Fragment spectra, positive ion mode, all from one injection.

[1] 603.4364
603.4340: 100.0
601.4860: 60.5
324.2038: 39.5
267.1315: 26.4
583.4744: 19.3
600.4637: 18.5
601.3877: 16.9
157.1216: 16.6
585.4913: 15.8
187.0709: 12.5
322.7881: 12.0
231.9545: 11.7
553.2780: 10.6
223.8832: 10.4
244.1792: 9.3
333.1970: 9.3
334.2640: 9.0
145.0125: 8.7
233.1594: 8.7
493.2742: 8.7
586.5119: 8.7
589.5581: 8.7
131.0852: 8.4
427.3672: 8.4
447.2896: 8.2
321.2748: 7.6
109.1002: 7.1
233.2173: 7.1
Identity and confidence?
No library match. Formula: undetermined. Small ions: 131.0852 C10H11+. Observed at 734 s.

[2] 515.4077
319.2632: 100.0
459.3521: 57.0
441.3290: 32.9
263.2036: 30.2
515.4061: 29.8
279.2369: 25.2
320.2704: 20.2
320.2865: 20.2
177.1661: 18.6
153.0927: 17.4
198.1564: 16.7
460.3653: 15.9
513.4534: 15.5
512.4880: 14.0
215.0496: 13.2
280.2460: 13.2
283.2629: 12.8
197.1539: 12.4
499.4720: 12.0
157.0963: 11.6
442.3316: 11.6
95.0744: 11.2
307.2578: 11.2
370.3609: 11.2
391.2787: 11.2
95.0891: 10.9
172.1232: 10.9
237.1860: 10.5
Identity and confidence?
Ion formula probably C33H55O4+. A better scan would help confirm this. Some main peaks are unassigned, so the spectrum may be mixed. Observed at 735 s.

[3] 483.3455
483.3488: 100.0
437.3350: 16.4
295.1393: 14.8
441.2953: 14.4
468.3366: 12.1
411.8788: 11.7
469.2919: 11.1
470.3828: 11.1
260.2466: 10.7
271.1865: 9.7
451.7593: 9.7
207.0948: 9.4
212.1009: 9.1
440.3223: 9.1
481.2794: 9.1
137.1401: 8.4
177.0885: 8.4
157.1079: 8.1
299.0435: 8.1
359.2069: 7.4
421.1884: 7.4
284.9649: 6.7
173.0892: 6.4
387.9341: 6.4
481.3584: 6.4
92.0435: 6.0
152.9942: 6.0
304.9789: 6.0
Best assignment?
Ion formula probably C31H47O4+. A better scan would help confirm this. Observed at 727 s.

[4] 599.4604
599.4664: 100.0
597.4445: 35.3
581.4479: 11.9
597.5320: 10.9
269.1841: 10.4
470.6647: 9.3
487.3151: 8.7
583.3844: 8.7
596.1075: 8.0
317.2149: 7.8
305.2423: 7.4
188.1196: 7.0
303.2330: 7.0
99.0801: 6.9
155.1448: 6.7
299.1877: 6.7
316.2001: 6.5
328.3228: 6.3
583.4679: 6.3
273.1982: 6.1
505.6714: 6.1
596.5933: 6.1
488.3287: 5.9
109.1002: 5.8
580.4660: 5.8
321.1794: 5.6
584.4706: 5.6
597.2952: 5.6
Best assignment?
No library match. Formula: undetermined. Small ions: 99.0801 C6H11O+. Observed at 723 s.

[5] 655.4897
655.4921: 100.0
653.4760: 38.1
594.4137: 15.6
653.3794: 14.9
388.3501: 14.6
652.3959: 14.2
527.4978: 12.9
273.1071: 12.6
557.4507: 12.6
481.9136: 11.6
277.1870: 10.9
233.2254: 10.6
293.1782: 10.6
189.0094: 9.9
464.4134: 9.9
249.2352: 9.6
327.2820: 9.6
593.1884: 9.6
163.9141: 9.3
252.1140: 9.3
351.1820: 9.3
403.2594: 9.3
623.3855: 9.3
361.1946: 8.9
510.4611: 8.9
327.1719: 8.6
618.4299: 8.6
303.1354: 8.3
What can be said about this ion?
Ion formula probably C39H68NaO6+. This ion alone may not settle the call. Observed at 716 s.

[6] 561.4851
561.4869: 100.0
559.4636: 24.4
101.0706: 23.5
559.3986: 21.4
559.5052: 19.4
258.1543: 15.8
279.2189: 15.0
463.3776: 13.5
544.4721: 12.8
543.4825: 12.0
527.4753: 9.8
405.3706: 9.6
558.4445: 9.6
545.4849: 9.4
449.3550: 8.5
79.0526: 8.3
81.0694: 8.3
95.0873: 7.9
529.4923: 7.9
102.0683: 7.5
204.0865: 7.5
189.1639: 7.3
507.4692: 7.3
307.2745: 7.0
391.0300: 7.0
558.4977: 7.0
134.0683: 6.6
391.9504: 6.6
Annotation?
Ion formula probably C36H65O4+. A better scan would help confirm this. Observed at 711 s.

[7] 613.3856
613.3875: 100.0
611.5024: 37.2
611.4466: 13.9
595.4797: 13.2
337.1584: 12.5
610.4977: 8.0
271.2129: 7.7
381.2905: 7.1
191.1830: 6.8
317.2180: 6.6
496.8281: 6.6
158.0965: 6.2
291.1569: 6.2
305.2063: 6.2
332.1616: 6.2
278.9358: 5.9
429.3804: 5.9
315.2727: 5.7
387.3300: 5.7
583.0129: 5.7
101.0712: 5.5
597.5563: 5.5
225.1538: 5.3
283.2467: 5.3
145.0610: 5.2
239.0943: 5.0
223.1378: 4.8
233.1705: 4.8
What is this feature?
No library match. Formula: undetermined. Small ions: 158.0965 C11H12N+, 145.0610 C5H9N2O3+, 101.0712 C4H9N2O+. Observed at 730 s.

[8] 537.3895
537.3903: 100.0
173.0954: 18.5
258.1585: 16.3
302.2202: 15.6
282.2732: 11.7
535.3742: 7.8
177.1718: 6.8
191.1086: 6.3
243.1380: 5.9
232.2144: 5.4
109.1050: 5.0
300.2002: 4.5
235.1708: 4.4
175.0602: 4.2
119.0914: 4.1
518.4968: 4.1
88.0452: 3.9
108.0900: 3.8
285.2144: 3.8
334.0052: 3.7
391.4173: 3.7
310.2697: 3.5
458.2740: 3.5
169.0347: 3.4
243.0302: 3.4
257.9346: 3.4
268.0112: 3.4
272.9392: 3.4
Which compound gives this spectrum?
Ion formula probably C33H54NaO4+. This ion alone may not settle the call. Observed at 714 s.

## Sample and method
Organism or sample type: Mus musculus
Mass spectrometer: maXis
Preparation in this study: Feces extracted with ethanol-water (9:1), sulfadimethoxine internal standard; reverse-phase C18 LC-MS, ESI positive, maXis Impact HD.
Material: feces
Extract: ethanol-water (9:1)
Antibiotics: none
Health: FVB NASH driven HCC, CD8ko
Time: 4 months
Genotype: Cd8a knockout
Treatment: high-fat diet
Method: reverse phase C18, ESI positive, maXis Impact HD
Strain: FVB
Project: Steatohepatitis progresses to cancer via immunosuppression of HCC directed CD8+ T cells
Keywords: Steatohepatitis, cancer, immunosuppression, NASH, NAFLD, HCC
